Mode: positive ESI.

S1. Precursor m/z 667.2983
56.050 79 C3H6N+
70.065 722 C4H8N+
72.081 694 C4H10N+
84.044 180 C4H6NO+
84.081 182 C5H10N+
86.096 999 C5H12N+
110.071 92 C5H8N3+
116.071 175 C5H10NO2+
120.081 307 C8H10N+
136.076 237 C8H10NO+
140.070 181 C7H10NO2+
159.091 167 C10H11N2+
164.071 77 C9H10NO2+
166.086 78 C9H12NO2+
337.119 543 C19H17N2O4+
338.124 79
339.133 96 C19H19N2O4+
369.145 87 C20H21N2O5+
Best ion formula, uncertain: C34H43N4O10+. This scan alone may not settle the call. Elutes at 3.3 min.
Chance of each structure for C34H42N4O10 [M+H]+: Cc1c(C=O)[nH]c(Cc2[nH]c3c(c2C)C(=O)C(C(=O)O)C3c2[nH]c(CC3NC(=O)C(C(O)CO)C3C)c(C)c2CCC(=O)O)c1CCO (in silico), p=7%; COC(=O)C1C(=O)C2=C(C)C(CC3NC(=O)C(C)=C3CCO)=NC2C1c1[nH]c(CC2NC(=O)C(C(O)CO)=C2C)c(C)c1CCC(=O)O, p=3%; other, p=90%

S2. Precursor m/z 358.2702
86.097 999 C5H12N+
199.181 448 C11H23N2O+ (loss of C7H13NO3)
227.176 160 C12H23N2O2+ (loss of C6H13NO2)
245.186 62 C12H25N2O3+ (loss of C6H11NO)
Ion C18H36N3O4+, likely [M+H]+ of C18H35N3O4; structure open. Elutes at 3.3 min.
Chance of each structure for C18H35N3O4 [M+H]+: Leu-leu-leu, CC(C)CC(N)C(=O)NC(CC(C)C)C(=O)NC(CC(C)C)C(=O)O, p=15%; Ile-Ile-Ile, CCC(C)C(N)C(=O)NC(C(=O)NC(C(=O)O)C(C)CC)C(C)CC, p=4%; other, p=81%

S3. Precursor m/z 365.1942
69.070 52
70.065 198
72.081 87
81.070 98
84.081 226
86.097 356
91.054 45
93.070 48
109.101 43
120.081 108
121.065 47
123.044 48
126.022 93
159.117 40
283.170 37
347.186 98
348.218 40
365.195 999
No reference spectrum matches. Formula: undetermined. Small ions: 159.117 C12H15+, 123.044 C7H7O2+, 121.065 C8H9O+, 120.081 C8H10N+, 109.101 C8H13+, 93.070 C7H9+, 91.054 C7H7+, 86.097 C5H12N+, 84.081 C5H10N+, 81.070 C6H9+, 72.081 C4H10N+, 70.065 C4H8N+, 69.070 C5H9+. Commonly read as 120.081 (phenylalanine immonium), 86.097 (leucine or isoleucine immonium), 84.081 (lysine or pipecolate immonium), though other structures fit. Elutes at 3.4 min.

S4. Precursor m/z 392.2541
70.066 78 C4H8N+
84.081 36
86.097 961 C5H12N+
120.081 999 C8H10N+
121.084 35
132.084 32
132.102 38
149.023 107 C8H5O3+
199.180 69 C11H23N2O+ (loss of C10H11NO3)
233.165 672 C14H21N2O+ (loss of C7H13NO3)
234.168 50
245.186 33
261.160 161 C15H21N2O2+ (loss of C6H13NO2)
279.170 44 C15H23N2O3+ (loss of C6H11NO)
[M+H]+ of C21H33N3O4; a weak lead is Leu-Phe-Ile, CCC(C)C(NC(=O)C(Cc1ccccc1)NC(=O)C(N)CC(C)C)C(=O)O or something close to it. Elutes at 3.5 min.
Chance of each structure for C21H33N3O4 [M+H]+: Ile-Phe-Ile, CCC(C)C(N)C(=O)NC(Cc1ccccc1)C(=O)NC(C(=O)O)C(C)CC, p=9%; Leu-Phe-Ile, CCC(C)C(NC(=O)C(Cc1ccccc1)NC(=O)C(N)CC(C)C)C(=O)O, p=7%; Leu-Phe-Leu, CC(C)CC(N)C(=O)NC(Cc1ccccc1)C(=O)NC(CC(C)C)C(=O)O, p=5%; Ile-Phe-Leu, CCC(C)C(N)C(=O)NC(Cc1ccccc1)C(=O)NC(CC(C)C)C(=O)O, p=3%; other, p=76%

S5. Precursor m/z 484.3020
70.065 121 C4H8N+
72.081 61 C4H10N+
81.070 30 C6H9+
84.044 18
84.081 74 C5H10N+
86.096 187 C5H12N+
95.060 63 C5H7N2+
110.071 499 C5H8N3+
112.087 51 C5H10N3+
120.081 94 C8H10N+
136.076 17
140.068 364
156.077 270 C6H10N3O2+
158.118 47 C8H16NO2+
187.144 47 C9H19N2O2+
438.296 160 C23H40N3O5+ (loss of CH2O2)
466.291 44 C24H40N3O6+ (loss of H2O)
484.302 999 C24H42N3O7+ precursor
Ion C24H42N3O7+, likely [M+H]+ of C24H41N3O7; structure open. Class: Carboxylic acids and derivatives. This scan alone may not settle the call. Elutes at 3.5 min.

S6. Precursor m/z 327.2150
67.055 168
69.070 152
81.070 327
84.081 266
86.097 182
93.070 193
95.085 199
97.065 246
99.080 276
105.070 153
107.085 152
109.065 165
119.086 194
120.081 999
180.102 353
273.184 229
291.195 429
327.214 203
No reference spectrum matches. Formula: undetermined. Neutral losses: 2 H2O to 291.195, 3 H2O to 273.184. Small ions: 120.081 C8H10N+, 119.086 C9H11+, 109.065 C7H9O+, 107.085 C8H11+, 105.070 C8H9+, 99.080 C6H11O+, 97.065 C6H9O+, 95.085 C7H11+, 93.070 C7H9+, 86.097 C5H12N+, 84.081 C5H10N+, 81.070 C6H9+, 69.070 C5H9+, 67.055 C5H7+. Commonly read as 120.081 (phenylalanine immonium), 86.097 (leucine or isoleucine immonium), 84.081 (lysine or pipecolate immonium), though other structures fit. Elutes at 3.5 min.

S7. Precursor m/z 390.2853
69.070 81 C5H9+
70.066 314 C4H8N+
71.086 147 C5H11+
84.081 225 C5H10N+
86.097 535 C5H12N+
88.076 150 C4H10NO+
91.054 78 C7H7+
107.086 73 C8H11+
119.086 80 C9H11+
120.081 384 C8H10N+
121.101 72 C9H13+
133.101 78 C10H13+
136.062 72
147.117 130 C11H15+
149.023 999 C8H5O3+
166.086 180 C9H12NO2+
174.149 224 C9H20NO2+
232.097 76
Best ion formula, uncertain: C20H40NO6+. This ion alone may not settle the call. Elutes at 3.6 min.

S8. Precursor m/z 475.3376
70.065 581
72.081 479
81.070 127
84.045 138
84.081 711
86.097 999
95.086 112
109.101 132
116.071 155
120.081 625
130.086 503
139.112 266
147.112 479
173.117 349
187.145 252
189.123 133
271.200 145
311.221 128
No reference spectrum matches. Tentative formulas, best first: C24H47N2O7+ (score 0.39, explains 93%). Small ions: 147.112 C6H15N2O2+, 120.081 C8H10N+, 116.071 C5H10NO2+, 109.101 C8H13+, 95.086 C7H11+, 86.097 C5H12N+, 84.081 C5H10N+, 84.045 C4H6NO+, 81.070 C6H9+, 72.081 C4H10N+, 70.065 C4H8N+. Commonly read as 120.081 (phenylalanine immonium), 86.097 (leucine or isoleucine immonium), 84.081 (lysine or pipecolate immonium), though other structures fit. Elutes at 3.6 min.

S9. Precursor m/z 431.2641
70.065 213 C4H8N+
72.081 122 C4H10N+
84.081 197 C5H10N+
86.096 640 C5H12N+
109.101 108 C8H13+
120.081 127 C8H10N+
130.065 293 C9H8N+
132.081 121 C9H10N+
141.102 143 C7H13N2O+
159.092 582 C10H11N2+
170.060 316 C11H8NO+
187.086 292 C11H11N2O+
200.144 250 C14H18N+
227.155 153 C15H19N2+
245.185 69 C12H25N2O3+ (loss of C11H10N2O)
255.149 461 C16H19N2O+ (loss of C7H16N2O3)
272.176 999 C16H22N3O+ (loss of C7H13NO3)
300.171 257 C17H22N3O2+ (loss of C6H13NO2)
[M+H]+ of C23H34N4O4; a weak lead is CCC(C)C(NC(=O)C(N)Cc1c[nH]c2ccccc12)C(=O)NC(CC(C)C)C(=O)O or something close to it. Elutes at 3.7 min.
Chance of each structure for C23H34N4O4 [M+H]+: CCC(C)C(NC(=O)C(N)Cc1c[nH]c2ccccc12)C(=O)NC(CC(C)C)C(=O)O, p=12%; CCC(C)C(NC(=O)C(CC(C)C)NC(=O)C(N)Cc1c[nH]c2ccccc12)C(=O)O, p=11%; CCC(C)C(NC(=O)C(NC(=O)C(N)Cc1c[nH]c2ccccc12)C(C)CC)C(=O)O, p=9%; CC(C)CC(NC(=O)C(CC(C)C)NC(=O)C(N)Cc1c[nH]c2ccccc12)C(=O)O, p=9%; other, p=59%

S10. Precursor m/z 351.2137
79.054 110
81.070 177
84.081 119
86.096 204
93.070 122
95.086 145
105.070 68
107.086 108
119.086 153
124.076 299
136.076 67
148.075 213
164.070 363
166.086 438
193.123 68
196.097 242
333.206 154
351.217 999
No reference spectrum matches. Tentative formulas, best first: C15H31N2O7+ (score 0.10, explains 85%). Small ions: 124.076 C7H10NO+, 119.086 C9H11+, 107.086 C8H11+, 105.070 C8H9+, 95.086 C7H11+, 93.070 C7H9+, 86.096 C5H12N+, 84.081 C5H10N+, 81.070 C6H9+, 79.054 C6H7+. Commonly read as 86.096 (leucine or isoleucine immonium), 84.081 (lysine or pipecolate immonium), though other structures fit. Elutes at 3.7 min.

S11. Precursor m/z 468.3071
67.054 46 C5H7+
70.065 41 C4H8N+
81.070 52 C6H9+
84.081 74 C5H10N+
86.097 97 C5H12N+
95.060 55 C5H7N2+
95.085 48 C7H11+
109.101 68 C8H13+
110.071 736 C5H8N3+
119.086 43 C9H11+
120.081 40 C8H10N+
121.065 93 C8H9O+
121.101 38 C9H13+
123.044 213 C7H7O2+
149.060 112 C9H9O2+
156.077 867 C6H10N3O2+
422.300 104 C23H40N3O4+ (loss of CH2O2)
468.307 999 C24H42N3O6+ precursor
Ion C24H42N3O6+, likely [M+H]+ of C24H41N3O6; structure open. Class: Carboxylic acids and derivatives. Elutes at 3.8 min.
Chance of each structure for C24H41N3O6 [M+H]+: CCCCCCCCC1OOC(CCCCCCCC(=O)NC(Cc2cnc[nH]2)C(=O)O)O1 (in silico), p=11%; other, p=89%

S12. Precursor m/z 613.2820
126.022 468 C2H8NO3S+
159.117 73 C12H15+
199.148 80 C15H19+
208.064 146 C7H14NO4S+
209.132 150
211.148 42 C16H19+
213.164 81 C16H21+
227.143 159 C16H19O+
227.178 70 C17H23+
241.195 46 C18H25+
319.242 235
337.252 518
338.255 53
462.267 999 C22H40NO9+ (loss of C4H9NOS2)
463.271 122
480.278 309 C22H42NO10+ (loss of C4H7NS2)
498.288 149
516.298 51 C26H46NO7S+ (loss of H3NO3S)
[M+NH4]+ of C26H45NO10S2; a weak lead is 3-Sulfocholyltaurine, CC(CCC(=O)NCCS(=O)(=O)O)C1CCC2C3C(O)CC4CC(OS(=O)(=O)O)CCC4(C)C3CC(O)C12C or something close to it. Elutes at 3.8 min.
Chance of each structure for C26H45NO10S2 [M+NH4]+: 3-Sulfocholyltaurine, CC(CCC(=O)NCCS(=O)(=O)O)C1CCC2C3C(O)CC4CC(OS(=O)(=O)O)CCC4(C)C3CC(O)C12C, p=28%; CC(CCC(=O)NCCS(=O)(=O)O)C1CCC2C3C(OS(=O)(=O)O)CC4CC(O)CCC4(C)C3CC(O)C12C, p=14%; CC(CCC(=O)NCCS(=O)(=O)O)C1CCC2C3C(O)CC4CC(O)CCC4(C)C3CC(OS(=O)(=O)O)C12C (in silico), p=3%; other, p=55%

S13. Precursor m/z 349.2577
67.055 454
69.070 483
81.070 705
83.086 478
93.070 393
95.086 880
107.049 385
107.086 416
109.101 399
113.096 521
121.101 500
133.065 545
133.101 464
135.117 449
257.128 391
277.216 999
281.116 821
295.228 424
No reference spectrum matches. Formula: undetermined. Small ions: 135.117 C10H15+, 133.101 C10H13+, 121.101 C9H13+, 113.096 C7H13O+, 109.101 C8H13+, 107.086 C8H11+, 95.086 C7H11+, 93.070 C7H9+, 83.086 C6H11+, 81.070 C6H9+, 69.070 C5H9+, 67.055 C5H7+. Elutes at 3.8 min.

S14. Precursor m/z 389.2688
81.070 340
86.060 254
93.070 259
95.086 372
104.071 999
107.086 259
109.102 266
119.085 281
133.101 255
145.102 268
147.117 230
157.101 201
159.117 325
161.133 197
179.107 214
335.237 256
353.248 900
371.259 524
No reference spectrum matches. Formula: undetermined. Neutral losses: H2O to 371.259, 2 H2O to 353.248, 3 H2O to 335.237. Small ions: 161.133 C12H17+, 159.117 C12H15+, 157.101 C12H13+, 147.117 C11H15+, 145.102 C11H13+, 133.101 C10H13+, 119.085 C9H11+, 109.102 C8H13+, 107.086 C8H11+, 104.071 C4H10NO2+, 95.086 C7H11+, 93.070 C7H9+, 86.060 C4H8NO+, 81.070 C6H9+. Elutes at 3.9 min.

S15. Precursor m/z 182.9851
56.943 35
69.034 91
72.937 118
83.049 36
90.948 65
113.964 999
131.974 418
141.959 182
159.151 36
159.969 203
Reads as inorganic or metal-containing ion. Elutes at 4.0 min.

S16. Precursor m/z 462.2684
81.070 153 C6H9+
86.097 159 C5H12N+
95.085 144 C7H11+
107.085 179 C8H11+
121.101 153 C9H13+
126.022 999 C2H8NO3S+
157.101 145 C12H13+
159.117 242 C12H15+
185.132 162 C14H17+
199.148 217 C15H19+
208.063 223 C7H14NO4S+
209.133 407 C16H17+
213.164 206 C16H21+
227.144 287 C16H19O+
227.179 175 C17H23+
319.241 397 C24H31+ (loss of C2H9NO4S)
337.252 695 C24H33O+ (loss of C2H7NO3S)
462.266 734 C26H40NO4S+ precursor
Best ion formula, uncertain: C26H40NO4S+. Elutes at 4.0 min.

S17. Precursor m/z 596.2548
81.070 78 C6H9+
107.086 86 C8H11+
126.022 818 C2H8NO3S+
159.117 130 C12H15+
185.133 93 C14H17+
199.148 172 C15H19+
208.064 247 C7H14NO4S+
209.133 286 C16H17+
213.164 157 C16H21+
227.143 288 C16H19O+
227.178 116 C17H23+
241.194 83 C18H25+
319.242 361 C24H31+
337.252 756 C24H33O+
338.257 84
462.267 999 C22H40NO9+ (loss of C4H6OS2)
463.270 150
480.276 97
[M+H]+ of C26H45NO10S2; a weak lead is 3-Sulfocholyltaurine, CC(CCC(=O)NCCS(=O)(=O)O)C1CCC2C3C(O)CC4CC(OS(=O)(=O)O)CCC4(C)C3CC(O)C12C or something close to it. Class: Steroids and steroid derivatives. Elutes at 4.0 min.
Chance of each structure for C26H45NO10S2 [M+H]+: 3-Sulfocholyltaurine, CC(CCC(=O)NCCS(=O)(=O)O)C1CCC2C3C(O)CC4CC(OS(=O)(=O)O)CCC4(C)C3CC(O)C12C, p=40%; CC(CCC(=O)NCCS(=O)(=O)O)C1CCC2C3C(OS(=O)(=O)O)CC4CC(O)CCC4(C)C3CC(O)C12C, p=13%; CC(CCC(=O)NCCS(=O)(=O)O)C1CCC2C3C(OS(=O)(=O)O)C(O)C4CC(O)CCC4(C)C3CCC12C, p=6%; other, p=41%

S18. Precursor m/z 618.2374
70.065 107 C4H8N+
72.081 52 C4H10N+
86.097 124 C5H12N+
148.004 999 C2H7NNaO3S+
359.237 42 C21H36NaOS+
377.246 49
395.256 255
484.248 144
502.259 140
520.270 230 C26H43NNaO6S+ (loss of H2O4S)
[M+Na]+ of C26H45NO10S2; a weak lead is 3-Sulfocholyltaurine, CC(CCC(=O)NCCS(=O)(=O)O)C1CCC2C3C(O)CC4CC(OS(=O)(=O)O)CCC4(C)C3CC(O)C12C or something close to it. Elutes at 4.0 min.
Chance of each structure for C26H45NO10S2 [M+Na]+: 3-Sulfocholyltaurine, CC(CCC(=O)NCCS(=O)(=O)O)C1CCC2C3C(O)CC4CC(OS(=O)(=O)O)CCC4(C)C3CC(O)C12C, p=14%; CC(CCC(=O)NCCS(=O)(=O)O)C1CCC2C3C(OS(=O)(=O)O)CC4CC(O)CCC4(C)C3CC(O)C12C, p=9%; CC(CCC(=O)NCCS(=O)(=O)O)C1CCC2C3C(OS(=O)(=O)O)C(O)C4CC(O)CCC4(C)C3CCC12C, p=7%; other, p=70%

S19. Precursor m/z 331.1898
75.044 61 C3H7O2+
81.070 88 C6H9+
95.086 92 C7H11+
133.065 210 C9H9O+ (loss of C11H18O3)
136.039 480
137.043 67
149.060 60 C9H9O2+ (loss of C11H18O2)
154.050 160
173.096 89 C12H13O+ (loss of C8H14O3)
187.112 75 C13H15O+ (loss of C7H12O3)
209.133 159 C16H17+ (loss of C4H10O4)
211.112 560 C15H15O+ (loss of C5H12O3)
249.164 108 C19H21+ (loss of CH6O4)
267.174 999 C19H23O+ (loss of CH2O2 + H2O)
268.177 96
285.185 407 C19H25O2+ (loss of CH2O2)
313.179 75 C20H25O3+ (loss of H2O)
331.188 117 C20H27O4+ precursor
[M+H]+ of C20H26O4; a weak lead is 15-Hydroxy-7-oxodehydroabietic acid, CC(C)(O)c1ccc2c(c1)C(=O)CC1C(C)(C(=O)O)CCCC21C or something close to it. Class: Prenol lipids. Elutes at 4.0 min.
Chance of each structure for C20H26O4 [M+H]+: 15-Hydroxy-7-oxodehydroabietic acid, CC(C)(O)c1ccc2c(c1)C(=O)CC1C(C)(C(=O)O)CCCC21C, p=12%; C=C(CO)c1ccc2c(c1)C(O)CC1C(C)(C(=O)O)CCCC21C, p=12%; other, p=76%

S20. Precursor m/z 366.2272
67.055 53 C5H7+
81.070 82 C6H9+
95.085 106 C7H11+
107.085 67 C8H11+
126.022 192
137.046 144
209.133 65
211.112 197
249.163 83 C19H21+ (loss of CH11NO5)
267.174 999 C19H23O+ (loss of CH9NO4)
268.177 91
285.184 303 C19H25O2+ (loss of CH7NO3)
313.179 215 C20H25O3+ (loss of 2 H2O + NH3)
330.173 220
331.190 569 C20H27O4+ (loss of H2O + NH3)
332.195 76
348.184 106
348.220 102
Ion C20H32NO5+, likely [M+NH4]+ of C20H28O5; structure open. Class: Prenol lipids. Elutes at 4.0 min.

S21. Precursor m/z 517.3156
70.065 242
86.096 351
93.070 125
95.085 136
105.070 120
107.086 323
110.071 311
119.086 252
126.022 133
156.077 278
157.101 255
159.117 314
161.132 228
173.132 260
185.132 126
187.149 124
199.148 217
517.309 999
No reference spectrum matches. Formula: undetermined. Small ions: 173.132 C13H17+, 161.132 C12H17+, 159.117 C12H15+, 157.101 C12H13+, 119.086 C9H11+, 110.071 C5H8N3+, 107.086 C8H11+, 105.070 C8H9+, 95.085 C7H11+, 93.070 C7H9+, 86.096 C5H12N+, 70.065 C4H8N+. Commonly read as 110.071 (histidine immonium), 70.065 (proline immonium), though other structures fit. Elutes at 4.1 min.

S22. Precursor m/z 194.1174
58.066 177 C3H8N+ (loss of C8H8O2)
107.049 35 C7H7O+ (loss of C4H9NO)
111.968 25
135.044 567 C8H7O2+ (loss of C3H9N)
135.116 18
136.047 29
194.118 999 C11H16NO2+ precursor
Tentatively (4-carboxyphenyl)methyl-trimethylazanium, C[N+](C)(C)Cc1ccc(C(=O)O)cc1 (C11H16NO2, [M]+). Elutes at 4.2 min.
Chance of each structure for C11H16NO2 [M]+: (4-carboxyphenyl)methyl-trimethylazanium, C[N+](C)(C)Cc1ccc(C(=O)O)cc1, p=57%; (3-carboxyphenyl)methyl-trimethylazanium, C[N+](C)(C)Cc1cccc(C(=O)O)c1, p=6%; other, p=37%

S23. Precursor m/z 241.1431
67.055 216 C5H7+ (loss of C8H14O4)
81.070 170 C6H9+ (loss of C7H12O4)
83.049 211 C5H7O+ (loss of C8H14O3)
93.070 112 C7H9+ (loss of C6H12O4)
109.101 174 C8H13+ (loss of C5H8O4)
111.044 999 C6H7O2+ (loss of C7H14O2)
111.080 200 C7H11O+ (loss of C6H10O3)
115.039 519 C5H7O3+ (loss of C8H14O)
121.101 210 C9H13+ (loss of C4H8O4)
135.117 176 C10H15+ (loss of C3H6O4)
145.101 210 C11H13+ (loss of C2H8O4)
153.127 229 C10H17O+ (loss of C3H4O3)
163.112 796 C11H15O+ (loss of C2H6O3)
173.096 205 C12H13O+ (loss of CH8O3)
181.122 749 C11H17O2+ (loss of C2H4O2)
191.107 839 C12H15O2+ (loss of CH6O2)
209.117 634 C12H17O3+ (loss of CH4O)
227.128 336 C12H19O4+ (loss of CH2)
Ion C13H21O4+, likely [M+H]+ of C13H20O4; structure open. Elutes at 4.2 min.
Chance of each structure for C13H20O4 [M+H]+: methyl 7-(3-hydroxy-5-oxocyclopenten-1-yl)heptanoate, COC(=O)CCCCCCC1=CC(O)CC1=O, p=9%; methyl 7-(2,5-dioxocyclopentyl)heptanoate, COC(=O)CCCCCCC1C(=O)CCC1=O, p=9%; methyl 7-(2-methyl-5-oxo-2H-furan-4-yl)heptanoate, COC(=O)CCCCCCC1=CC(C)OC1=O, p=4%; methyl 7-(4-hydroxy-5-oxocyclopenten-1-yl)heptanoate, COC(=O)CCCCCCC1=CCC(O)C1=O, p=4%; other, p=74%

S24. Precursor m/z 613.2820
126.022 408 C2H8NO3S+
159.117 56 C12H15+
180.102 78 C10H14NO2+
199.148 72 C15H19+
208.064 130 C7H14NO4S+
209.133 137
213.164 84 C16H21+
227.143 142 C16H19O+
227.179 67 C17H23+
319.242 284
337.252 528
338.255 57
462.267 999 C22H40NO9+ (loss of C4H9NOS2)
463.271 114
480.277 334
481.282 58
498.288 175
516.296 57
[M+NH4]+ of C26H45NO10S2; a weak lead is 3-Sulfocholyltaurine, CC(CCC(=O)NCCS(=O)(=O)O)C1CCC2C3C(O)CC4CC(OS(=O)(=O)O)CCC4(C)C3CC(O)C12C or something close to it. Class: Steroids and steroid derivatives. Elutes at 4.2 min.
Chance of each structure for C26H45NO10S2 [M+NH4]+: 3-Sulfocholyltaurine, CC(CCC(=O)NCCS(=O)(=O)O)C1CCC2C3C(O)CC4CC(OS(=O)(=O)O)CCC4(C)C3CC(O)C12C, p=28%; CC(CCC(=O)NCCS(=O)(=O)O)C1CCC2C3C(OS(=O)(=O)O)CC4CC(O)CCC4(C)C3CC(O)C12C, p=14%; CC(CCC(=O)NCCS(=O)(=O)O)C1CCC2C3C(O)CC4CC(O)CCC4(C)C3CC(OS(=O)(=O)O)C12C (in silico), p=3%; other, p=55%

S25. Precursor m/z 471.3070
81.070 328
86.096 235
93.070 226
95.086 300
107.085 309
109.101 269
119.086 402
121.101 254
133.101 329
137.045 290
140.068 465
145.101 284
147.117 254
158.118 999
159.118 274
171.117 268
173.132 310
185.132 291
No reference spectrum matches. Formula: undetermined. Small ions: 173.132 C13H17+, 171.117 C13H15+, 158.118 C8H16NO2+, 147.117 C11H15+, 145.101 C11H13+, 133.101 C10H13+, 121.101 C9H13+, 119.086 C9H11+, 109.101 C8H13+, 107.085 C8H11+, 95.086 C7H11+, 93.070 C7H9+, 86.096 C5H12N+, 81.070 C6H9+. Commonly read as 86.096 (leucine or isoleucine immonium), though other structures fit. Elutes at 4.2 min.

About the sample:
Sample origin: Mus musculus
Acquired on: Q Exactive
Preparation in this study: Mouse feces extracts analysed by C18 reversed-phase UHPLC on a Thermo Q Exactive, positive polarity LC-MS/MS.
Medium: normal chow diet
Genotype: wild type
Material: feces
Study: SEED - Fpr1
